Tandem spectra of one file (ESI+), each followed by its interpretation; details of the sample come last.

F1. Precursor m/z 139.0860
139.085 100 C7H11N2O+ (precursor)
121.074 29 C7H9N2+ (loss of H2O)
94.066 9 C6H8N+ (loss of CH3NO)
112.036 4
108.067 4
109.071 4
122.081 3
What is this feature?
Composition C7H11N2O+; not identified further. A better scan would help confirm this. RT = 4.4 min

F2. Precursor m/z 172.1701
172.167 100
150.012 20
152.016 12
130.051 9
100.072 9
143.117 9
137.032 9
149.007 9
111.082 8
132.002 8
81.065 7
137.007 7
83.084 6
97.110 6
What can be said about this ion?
Tentative composition C10H22NO+. A better scan would help confirm this. RT = 4.6 min

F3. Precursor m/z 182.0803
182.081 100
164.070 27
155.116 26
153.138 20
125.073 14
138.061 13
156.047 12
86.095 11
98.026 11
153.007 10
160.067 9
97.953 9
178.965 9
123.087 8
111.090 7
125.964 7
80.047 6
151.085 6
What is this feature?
Tentative composition C9H12NO3+. A better scan would help confirm this. RT = 4.4 min

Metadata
Sample origin: Escherichia coli
Acquired on: maXis 4G
Preparation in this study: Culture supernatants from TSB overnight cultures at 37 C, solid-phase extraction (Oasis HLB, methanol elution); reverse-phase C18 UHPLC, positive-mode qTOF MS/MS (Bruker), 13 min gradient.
Medium: tryptic soy broth
Material: culture supernatant
Extract: solid-phase extraction, methanol eluate
Dataset: AMG Bloom Attack
